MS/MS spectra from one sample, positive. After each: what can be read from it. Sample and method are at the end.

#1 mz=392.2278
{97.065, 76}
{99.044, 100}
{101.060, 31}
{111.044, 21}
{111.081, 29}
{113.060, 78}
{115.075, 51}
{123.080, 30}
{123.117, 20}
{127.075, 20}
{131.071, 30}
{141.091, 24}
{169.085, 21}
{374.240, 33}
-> Fragments: 113.060 C6H9O2+, 99.044 C5H7O2+. Ion formula probably C18H34NO8+. (p = 0.64). RT 4.1 min.

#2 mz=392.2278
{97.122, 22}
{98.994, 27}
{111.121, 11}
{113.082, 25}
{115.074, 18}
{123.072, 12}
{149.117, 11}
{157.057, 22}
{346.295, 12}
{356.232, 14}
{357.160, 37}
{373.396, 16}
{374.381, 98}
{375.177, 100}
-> Ion formula probably C18H34NO8+. A better scan would help confirm this. Much of the strong signal is not assigned to this ion. RT 4.1 min.

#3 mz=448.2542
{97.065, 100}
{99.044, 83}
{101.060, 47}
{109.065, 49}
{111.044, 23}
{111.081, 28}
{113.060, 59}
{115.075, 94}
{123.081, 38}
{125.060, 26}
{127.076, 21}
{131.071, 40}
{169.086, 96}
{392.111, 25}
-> Fragments: 169.086 C9H13O3+, 115.075 C6H11O2+, 99.044 C5H7O2+, 97.065 C6H9O+. Ion formula probably C21H38NO9+. (p = 0.59). RT 4.1 min.

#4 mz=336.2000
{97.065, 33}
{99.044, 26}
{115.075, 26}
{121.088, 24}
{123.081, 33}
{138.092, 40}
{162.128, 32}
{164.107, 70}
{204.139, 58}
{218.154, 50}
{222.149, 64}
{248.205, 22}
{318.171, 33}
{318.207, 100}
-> Low-mass fragments fit 164.107 C10H14NO+, 162.128 C11H16N+, 138.092 C8H12NO+, 123.081 C8H11O+, 97.065 C6H9O+. RT 4.2 min.

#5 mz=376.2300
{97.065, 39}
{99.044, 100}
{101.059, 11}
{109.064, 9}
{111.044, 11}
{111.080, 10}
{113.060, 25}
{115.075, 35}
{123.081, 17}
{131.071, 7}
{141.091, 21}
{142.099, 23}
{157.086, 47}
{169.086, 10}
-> Tentative formulas, best first: C16H35NNaO7+ 0.83. The first would be C16H35NO7 as [M+Na]+. Assuming C16H35NNaO7+: main product ions: 157.086 C8H13O3+, 141.091 C8H13O2+, 115.075 C6H11O2+, 113.060 C6H9O2+, 99.044 C5H7O2+, 97.065 C6H9O+. RT 4.2 min.

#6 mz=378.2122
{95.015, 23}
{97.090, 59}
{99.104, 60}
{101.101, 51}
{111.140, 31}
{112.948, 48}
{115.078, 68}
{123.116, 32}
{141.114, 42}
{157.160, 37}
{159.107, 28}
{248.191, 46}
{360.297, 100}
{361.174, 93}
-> No confident match or formula. RT 4.3 min.

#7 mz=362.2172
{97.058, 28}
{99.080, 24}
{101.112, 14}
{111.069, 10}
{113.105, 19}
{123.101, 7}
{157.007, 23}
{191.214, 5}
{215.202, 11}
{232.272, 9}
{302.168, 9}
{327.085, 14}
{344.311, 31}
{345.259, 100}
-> Composition C17H32NO7+; not identified further. A better scan would help confirm this. Much of the strong signal is not assigned to this ion. RT 4.3 min.

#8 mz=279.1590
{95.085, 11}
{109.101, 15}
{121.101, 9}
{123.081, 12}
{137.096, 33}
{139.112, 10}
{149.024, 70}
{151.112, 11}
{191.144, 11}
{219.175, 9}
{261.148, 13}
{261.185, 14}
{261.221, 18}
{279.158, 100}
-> Fragment formulas: 149.024 C8H5O3+, 137.096 C9H13O+, 109.101 C8H13+. Ion C16H23O4+, likely [M+H]+ of C16H22O4; structure open. (p = 0.84). RT 4.3 min.
Ranked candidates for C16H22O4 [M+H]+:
  Dibutyl phthalate, CCCCOC(=O)c1ccccc1C(=O)OCCCC, p=12%
  other, p=88%

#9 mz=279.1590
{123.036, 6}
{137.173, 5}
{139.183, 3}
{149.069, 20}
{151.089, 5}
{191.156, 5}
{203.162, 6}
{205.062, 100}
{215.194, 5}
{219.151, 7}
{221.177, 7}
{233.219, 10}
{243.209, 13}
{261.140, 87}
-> Composition C16H23O4+; not identified further. A better scan would help confirm this. Much of the strong signal is not assigned to this ion. RT 4.3 min.

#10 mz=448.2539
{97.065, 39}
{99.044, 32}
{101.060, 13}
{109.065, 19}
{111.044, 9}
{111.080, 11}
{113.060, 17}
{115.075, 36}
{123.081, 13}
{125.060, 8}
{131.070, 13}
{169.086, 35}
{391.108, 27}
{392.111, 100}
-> Low-mass fragments fit 131.070 C6H11O3+, 123.081 C8H11O+, 115.075 C6H11O2+, 113.060 C6H9O2+, 109.065 C7H9O+, 101.060 C5H9O2+, 99.044 C5H7O2+, 97.065 C6H9O+. RT 4.3 min.

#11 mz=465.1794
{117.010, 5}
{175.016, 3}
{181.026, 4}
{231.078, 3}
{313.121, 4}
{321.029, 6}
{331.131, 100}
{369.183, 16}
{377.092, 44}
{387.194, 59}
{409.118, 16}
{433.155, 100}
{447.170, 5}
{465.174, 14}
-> Tentative formulas, best first: C20H35O8P2+ 0.61. The first would be C20H34O8P2 as [M+H]+. Assuming C20H35O8P2+: peaks explained: 433.155 C19H31O7P2+, 409.118 C16H27O8P2+, 377.092 C15H23O7P2+, 369.183 C19H30O5P+. Losses from the precursor: CH4O to 433.155, C4H8 to 409.118. RT 4.4 min.

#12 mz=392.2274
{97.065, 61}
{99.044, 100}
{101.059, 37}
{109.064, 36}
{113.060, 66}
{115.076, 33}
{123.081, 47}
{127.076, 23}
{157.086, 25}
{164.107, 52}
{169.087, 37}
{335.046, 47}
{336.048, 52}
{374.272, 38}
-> Ion formula probably C18H34NO8+. A better scan would help confirm this. (p = 0.70). RT 4.4 min.

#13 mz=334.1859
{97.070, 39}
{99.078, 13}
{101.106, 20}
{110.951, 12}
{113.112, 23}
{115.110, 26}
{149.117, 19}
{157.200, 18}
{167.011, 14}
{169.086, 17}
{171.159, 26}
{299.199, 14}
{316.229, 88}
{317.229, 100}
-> Low-mass fragments fit 149.117 C7H17O3+. RT 4.5 min.

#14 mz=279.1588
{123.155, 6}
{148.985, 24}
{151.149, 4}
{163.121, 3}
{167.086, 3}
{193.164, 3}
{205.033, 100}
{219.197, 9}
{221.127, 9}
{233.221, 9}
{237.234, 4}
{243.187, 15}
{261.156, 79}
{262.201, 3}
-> Composition C16H23O4+; not identified further. A better scan would help confirm this. Much of the strong signal is not assigned to this ion. RT 4.5 min.

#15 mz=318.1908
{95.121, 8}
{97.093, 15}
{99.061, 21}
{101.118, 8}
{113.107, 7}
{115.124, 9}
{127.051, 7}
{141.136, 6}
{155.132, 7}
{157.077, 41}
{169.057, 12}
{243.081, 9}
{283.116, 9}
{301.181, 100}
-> Composition C15H28NO6+; not identified further. A better scan would help confirm this. Much of the strong signal is not assigned to this ion. RT 4.5 min.

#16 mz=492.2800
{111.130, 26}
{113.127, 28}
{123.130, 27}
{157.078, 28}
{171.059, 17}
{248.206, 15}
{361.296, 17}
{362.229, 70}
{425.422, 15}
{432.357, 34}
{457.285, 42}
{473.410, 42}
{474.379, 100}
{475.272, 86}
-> Composition C23H42NO10+; not identified further. A better scan would help confirm this. Much of the strong signal is not assigned to this ion. RT 4.5 min.

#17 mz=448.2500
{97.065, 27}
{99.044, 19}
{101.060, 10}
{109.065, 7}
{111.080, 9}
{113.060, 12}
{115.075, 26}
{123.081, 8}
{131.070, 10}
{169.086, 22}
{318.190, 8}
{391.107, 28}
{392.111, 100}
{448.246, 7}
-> Low-mass fragments fit 131.070 C6H11O3+, 123.081 C8H11O+, 115.075 C6H11O2+, 113.060 C6H9O2+, 109.065 C7H9O+, 101.060 C5H9O2+, 99.044 C5H7O2+, 97.065 C6H9O+. RT 4.5 min.

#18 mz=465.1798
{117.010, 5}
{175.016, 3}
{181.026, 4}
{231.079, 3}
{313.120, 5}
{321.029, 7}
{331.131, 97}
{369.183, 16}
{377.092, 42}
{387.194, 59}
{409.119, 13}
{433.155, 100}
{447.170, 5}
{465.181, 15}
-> Tentative formulas, best first: C20H35O8P2+ 0.49. Losses from the precursor: CH4O to 433.155, C4H8 to 409.119. RT 4.5 min.

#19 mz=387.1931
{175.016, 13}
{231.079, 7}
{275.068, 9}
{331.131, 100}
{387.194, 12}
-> Tentative formulas, best first: C19H32O6P+ 0.19. Losses from the precursor: C4H8 to 331.131. RT 4.6 min.

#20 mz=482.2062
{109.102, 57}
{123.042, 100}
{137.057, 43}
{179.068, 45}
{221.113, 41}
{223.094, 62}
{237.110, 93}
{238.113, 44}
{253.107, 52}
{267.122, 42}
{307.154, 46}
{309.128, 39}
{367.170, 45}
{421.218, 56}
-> Low-mass fragments fit 109.102 C8H13+. RT 4.6 min.

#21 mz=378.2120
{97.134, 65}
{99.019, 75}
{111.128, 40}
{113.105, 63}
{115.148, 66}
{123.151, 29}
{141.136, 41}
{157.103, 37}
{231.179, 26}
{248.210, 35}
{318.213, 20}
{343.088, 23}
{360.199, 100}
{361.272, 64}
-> Low-mass fragments fit 115.148 C8H19+, 99.019 C3H3N2O2+. RT 4.6 min.

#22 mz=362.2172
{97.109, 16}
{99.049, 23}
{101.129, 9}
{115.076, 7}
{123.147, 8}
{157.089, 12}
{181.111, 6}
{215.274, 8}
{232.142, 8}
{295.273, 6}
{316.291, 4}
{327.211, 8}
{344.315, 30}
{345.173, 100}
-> Composition C17H32NO7+; not identified further. A better scan would help confirm this. Much of the strong signal is not assigned to this ion. RT 4.6 min.

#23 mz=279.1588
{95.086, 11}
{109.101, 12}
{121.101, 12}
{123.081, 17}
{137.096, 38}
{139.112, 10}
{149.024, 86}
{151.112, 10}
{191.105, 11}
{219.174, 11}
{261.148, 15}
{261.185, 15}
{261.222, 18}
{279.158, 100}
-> Main product ions: 149.024 C8H5O3+, 137.096 C9H13O+, 123.081 C8H11O+. Ion C16H23O4+, likely [M+H]+ of C16H22O4; structure open. Class: Benzene and substituted derivatives. (p = 0.99). RT 4.6 min.
Ranked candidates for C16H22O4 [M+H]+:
  Dibutyl phthalate, CCCCOC(=O)c1ccccc1C(=O)OCCCC, p=12%
  other, p=88%

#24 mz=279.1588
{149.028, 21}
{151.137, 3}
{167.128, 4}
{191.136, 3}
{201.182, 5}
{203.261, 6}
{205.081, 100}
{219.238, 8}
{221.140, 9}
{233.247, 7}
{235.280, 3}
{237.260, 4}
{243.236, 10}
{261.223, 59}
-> Ion formula probably C16H23O4+. Much of the strong signal is not assigned to this ion. RT 4.6 min.

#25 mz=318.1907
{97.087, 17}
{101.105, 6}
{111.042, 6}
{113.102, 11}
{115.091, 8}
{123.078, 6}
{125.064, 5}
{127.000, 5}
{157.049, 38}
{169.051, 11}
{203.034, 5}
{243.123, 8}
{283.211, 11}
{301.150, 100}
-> Composition C15H28NO6+; not identified further. A better scan would help confirm this. RT 4.7 min.

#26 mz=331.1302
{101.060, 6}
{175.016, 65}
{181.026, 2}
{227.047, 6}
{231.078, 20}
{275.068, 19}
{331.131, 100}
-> Assigned ions: 231.078 C10H16O4P+, 175.016 C6H8O4P+. Ion formula probably C15H24O6P+. (p = 0.50). RT 4.7 min.
Ranked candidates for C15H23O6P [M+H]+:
  CCCCOP(=O)(OCC1(CO)COC1)Oc1ccccc1 (in silico), p=15%
  other, p=85%

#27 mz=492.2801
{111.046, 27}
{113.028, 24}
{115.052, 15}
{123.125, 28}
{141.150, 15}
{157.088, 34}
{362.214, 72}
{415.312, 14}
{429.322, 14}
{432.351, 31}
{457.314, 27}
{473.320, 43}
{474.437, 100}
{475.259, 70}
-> Ion formula probably C23H42NO10+. A better scan would help confirm this. Much of the strong signal is not assigned to this ion. RT 4.8 min.

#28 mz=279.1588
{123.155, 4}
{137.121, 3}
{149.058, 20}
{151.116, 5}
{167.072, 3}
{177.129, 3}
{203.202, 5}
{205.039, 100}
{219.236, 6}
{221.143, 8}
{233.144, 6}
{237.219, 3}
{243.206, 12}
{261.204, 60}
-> Composition C16H23O4+; not identified further. A better scan would help confirm this. Much of the strong signal is not assigned to this ion. RT 4.8 min.

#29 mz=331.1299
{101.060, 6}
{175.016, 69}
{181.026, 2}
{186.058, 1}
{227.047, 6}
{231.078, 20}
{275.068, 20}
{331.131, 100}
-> Peaks explained: 275.068 C11H16O6P+, 231.078 C10H16O4P+, 175.016 C6H8O4P+. Ion formula probably C15H24O6P+. (p = 0.50). RT 4.9 min.
Ranked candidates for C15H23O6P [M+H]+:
  CCCCOP(=O)(OCC1(CO)COC1)Oc1ccccc1 (in silico), p=15%
  other, p=85%

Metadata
Species: Homo sapiens
MS platform: LTQ Orbitrap Velos
Run details: treatment: mock infection (no virus); method: lipidomics LC-MS/MS positive mode, LTQ Orbitrap Velos; time: 48 h; material: hepatocarcinoma cell line cells; extract: chloroform/methanol lipid phase (MPLEx)
Dataset: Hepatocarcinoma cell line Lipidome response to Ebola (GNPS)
